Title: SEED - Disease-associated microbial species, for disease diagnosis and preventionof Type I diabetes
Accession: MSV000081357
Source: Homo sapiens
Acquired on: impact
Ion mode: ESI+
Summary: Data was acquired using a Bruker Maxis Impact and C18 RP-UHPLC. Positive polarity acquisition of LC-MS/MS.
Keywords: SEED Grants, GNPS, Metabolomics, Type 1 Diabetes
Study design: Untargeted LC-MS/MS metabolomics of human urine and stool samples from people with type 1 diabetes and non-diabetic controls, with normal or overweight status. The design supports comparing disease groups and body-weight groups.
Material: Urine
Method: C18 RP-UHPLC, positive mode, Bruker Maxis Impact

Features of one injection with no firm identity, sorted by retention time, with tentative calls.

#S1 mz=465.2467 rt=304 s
strong (>30%): 149.0596 [C9H9O2+] 465.2469 [precursor] 463.2646
medium (5-30%): 149.0227 249.1097 241.1430 227.1281 259.1544 233.0775 [C11H14NaO4+] 245.1387 125.0962 [C8H13O+] 203.1280 [C10H19O4+] 429.2505 189.1122 [C9H17O4+] 105.0330 277.0673 [C12H14NaO6+] 381.0941 193.0849 97.1013 [C7H13+] 462.2591 150.0630 171.1027 [C9H15O3+] 305.1356 [C15H22NaO5+] 139.1107 133.0644 411.2402 135.0806 [C9H11O+] 107.0858 [C8H11+]
Assignment: Ion formula probably C23H38NaO8+. Estimated probability 0.68.
Possible structures for C23H38O8 [M+Na]+ (probability): CCCCOCCOCCOCCOCCOCCOCCOC(=O)c1ccccc1 (0.48); not listed (0.52)

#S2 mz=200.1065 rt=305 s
strong (>30%): 109.0517 200.1064 [precursor]
medium (5-30%): 108.0441 [C6H6NO+ (loss of C7H8)] 106.0647 [C7H8N+ (loss of C6H6O)] 107.0720 185.0825 176.9793
weak (<5%): 80.0499 [C5H6N+]
Assignment: Tentatively 3-(4-methylanilino)phenol, Cc1ccc(Nc2cccc(O)c2)cc1 or a related isomer (C13H13NO, [M+H]+). Class: Benzene and substituted derivatives. Estimated probability 0.50.

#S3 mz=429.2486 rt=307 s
strong (>30%): 427.2620 125.0962 [C8H13O+] 427.2251 426.2564 151.1115 [C10H15O+] 105.0319 [C7H5O+] 227.1279 [C12H19O4+] 123.0805 [C8H11O+] 121.1012 [C9H13+] 149.0956 [C10H13O+] 135.0799 [C9H11O+] 133.1016 [C10H13+] 155.1066 [C9H15O2+] 165.0889
medium (5-30%): 127.1118 [C8H15O+] 245.0687 [C10H13O7+] 107.0839 [C8H11+] 93.0689 [C7H9+] 141.0904 [C8H13O2+] 207.1369 [C13H19O2+] 163.0741 [C10H11O2+] 139.1118 [C9H15O+] 119.0853 [C9H11+] 153.0910 [C9H13O2+] 127.0756 [C7H11O2+] 109.0643 [C7H9O+] 95.0850 [C7H11+] 109.1009 [C8H13+]
Assignment: Ion formula probably C22H37O8+. Estimated probability 0.70.

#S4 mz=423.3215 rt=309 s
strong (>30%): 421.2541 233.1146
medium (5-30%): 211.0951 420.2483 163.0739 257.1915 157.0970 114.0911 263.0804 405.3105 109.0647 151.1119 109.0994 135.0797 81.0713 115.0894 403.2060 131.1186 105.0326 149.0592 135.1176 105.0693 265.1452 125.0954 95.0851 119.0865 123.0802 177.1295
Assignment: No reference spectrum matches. Formula: undetermined. Mass differences fit H2O to 405.3105. Fragments with one fitting formula: 135.1176 C10H15+, 81.0713 C6H9+.

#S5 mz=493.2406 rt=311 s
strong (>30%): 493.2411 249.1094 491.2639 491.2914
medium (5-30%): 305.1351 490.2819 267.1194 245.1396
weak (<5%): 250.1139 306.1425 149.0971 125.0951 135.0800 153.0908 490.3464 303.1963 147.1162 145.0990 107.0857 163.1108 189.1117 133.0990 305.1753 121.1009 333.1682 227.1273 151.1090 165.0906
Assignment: Ion formula probably C24H38NaO9+. A better scan would help confirm this.

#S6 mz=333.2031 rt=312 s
strong (>30%): 149.0591 [C9H9O2+] 105.0334 [C7H5O+]
medium (5-30%): 165.0537 [C9H9O3+] 121.0278 [C7H5O2+] 150.0621 105.0690 [C8H9+] 333.2028 [precursor]
weak (<5%): 121.1002 [C9H13+] 81.0700 [C6H9+] 106.0359
Assignment: Ion formula probably C20H29O4+. A better scan would help confirm this. Estimated probability 0.68.

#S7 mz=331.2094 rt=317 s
strong (>30%): 149.0587 [C9H9O2+] 105.0330 [C7H5O+]
medium (5-30%): 125.0947 [C8H13O+] 245.0685 150.0616 97.1001 [C7H13+] 95.0846 [C7H11+] 263.0812 107.0861 [C8H11+] 227.0583 121.1001 [C9H13+] 109.1002 [C8H13+] 81.0695 [C6H9+] 123.0788 [C8H11O+] 135.1171 [C10H15+] 93.0690 [C7H9+] 171.1022 [C9H15O3+] 189.1101 [C9H17O4+] 119.0838 [C9H11+]
weak (<5%): 153.0918 [C9H13O2+] 167.0578 217.0768 83.0842 [C6H11+] 233.0688 277.2188
Assignment: Ion formula probably C17H31O6+. Another ion of the same compound would help confirm this. Estimated probability 0.73.

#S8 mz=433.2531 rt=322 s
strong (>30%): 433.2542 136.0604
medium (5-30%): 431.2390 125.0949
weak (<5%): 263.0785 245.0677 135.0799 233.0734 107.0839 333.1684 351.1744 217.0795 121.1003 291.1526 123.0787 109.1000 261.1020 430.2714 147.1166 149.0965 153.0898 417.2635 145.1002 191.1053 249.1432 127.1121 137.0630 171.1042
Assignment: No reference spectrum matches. Tentative formulas, best first: C20H37N2O8+ (score 0.11, explains 89%).

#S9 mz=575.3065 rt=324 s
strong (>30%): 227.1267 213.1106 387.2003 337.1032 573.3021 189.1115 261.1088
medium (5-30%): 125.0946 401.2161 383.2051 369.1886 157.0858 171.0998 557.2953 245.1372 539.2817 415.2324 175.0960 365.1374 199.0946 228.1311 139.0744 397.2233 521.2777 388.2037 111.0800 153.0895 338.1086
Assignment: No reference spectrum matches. Tentative formulas, best first: C29H43N4O8+ (score 0.12, explains 94%). Mass differences fit H2O to 557.2953, 2 H2O to 539.2817, 3 H2O to 521.2777.

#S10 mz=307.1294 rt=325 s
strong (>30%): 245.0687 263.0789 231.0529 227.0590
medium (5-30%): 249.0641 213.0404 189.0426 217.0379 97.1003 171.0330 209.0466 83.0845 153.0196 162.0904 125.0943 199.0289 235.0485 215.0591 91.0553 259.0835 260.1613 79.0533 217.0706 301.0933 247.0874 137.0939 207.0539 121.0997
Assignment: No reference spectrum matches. Tentative formulas, best first: C15H19N2O5+ (score 0.33, explains 93%). Fragments with one fitting formula: 97.1003 C7H13+, 83.0845 C6H11+.

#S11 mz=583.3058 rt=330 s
strong (>30%): 583.3071 [precursor]
medium (5-30%): 395.2024 581.3238 581.2991 409.2173 [C20H34NaO7+] 580.3517 423.1976 [C20H32NaO8+]
weak (<5%): 227.1264 125.0948 396.2080 211.0930 [C9H16NaO4+] 267.1548 [C13H24NaO4+] 437.2128 [C21H34NaO8+] 189.1107 [C9H17O4+] 197.0774 [C8H14NaO4+] 213.1111 153.0903 410.2210 123.0411 [C5H8NaO2+] 373.2219 291.2025 343.1541 97.1003 [C7H13+] 337.1042 424.1989 171.1000 183.0977 [C8H16NaO3+] 397.2155 [C19H34NaO7+]
Assignment: Ion formula probably C28H48NaO11+.

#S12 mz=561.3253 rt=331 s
strong (>30%): 559.3199 227.1260 [C12H19O4+] 125.0954 [C8H13O+] 189.1112 [C9H17O4+] 213.1114 [C11H17O4+] 373.2196 [C19H33O7+] 245.1370 [C12H21O5+] 171.1001 [C9H15O3+]
medium (5-30%): 355.2094 [C19H31O6+] 387.2375 [C20H35O7+] 543.3134 [C28H47O10+ (loss of H2O)] 525.3005 [C28H45O9+ (loss of 2 H2O)] 157.0848 [C8H13O3+] 175.0948 [C8H15O4+] 401.2183 [C20H33O8+] 231.1212 [C11H19O5+] 97.1003 [C7H13+] 111.0799 [C7H11O+] 369.2267 [C20H33O6+] 83.0840 [C6H11+] 228.1281 107.0852 [C8H11+] 363.2127 419.2389 415.2310 [C21H35O8+] 445.2545 [C26H37O6+] 383.2057 [C20H31O7+] 143.1054 [C8H15O2+]
Assignment: Ion formula probably C28H49O11+. Estimated probability 0.83.

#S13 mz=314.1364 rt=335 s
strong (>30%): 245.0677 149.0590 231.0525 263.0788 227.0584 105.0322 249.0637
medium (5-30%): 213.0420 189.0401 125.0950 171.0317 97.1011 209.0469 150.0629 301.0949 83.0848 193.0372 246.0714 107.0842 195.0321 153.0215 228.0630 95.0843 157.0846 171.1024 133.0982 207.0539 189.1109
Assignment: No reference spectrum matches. Formula: undetermined. Fragments with one fitting formula: 97.1011 C7H13+, 83.0848 C6H11+.

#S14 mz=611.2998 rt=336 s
strong (>30%): 611.3005 [precursor]
medium (5-30%): 423.1962 [C20H32NaO8+] 437.2123 211.0924 [C9H16NaO4+]
weak (<5%): 424.1995 227.1259 609.3216 438.2147 197.0766 [C8H14NaO4+] 213.1100 401.2130 189.1109 [C9H17O4+] 125.0952 415.2309 171.1006
Assignment: Ion formula probably C29H48NaO12+.

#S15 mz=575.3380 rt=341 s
strong (>30%): 227.1262 [C12H19O4+] 189.1104 [C9H17O4+] 125.0943 [C8H13O+] 387.2350 [C20H35O7+] 171.1000 [C9H15O3+] 369.2244 [C20H33O6+] 245.1369 [C12H21O5+] 415.2304 [C21H35O8+]
medium (5-30%): 557.3273 [C29H49O10+ (loss of H2O)] 337.1021 539.3179 [C29H47O9+ (loss of 2 H2O)] 97.1000 [C7H13+] 397.2198 [C21H33O7+] 228.1307 573.3047 388.2410 153.0894 [C9H13O2+] 143.1059 [C8H15O2+] 261.1071 370.2287 558.3325 107.0840 [C8H11+] 540.3216 190.1142 295.1898 [C17H27O4+] 416.2327 277.1793 [C17H25O3+] 365.1336
Assignment: Ion formula probably C29H51O11+.
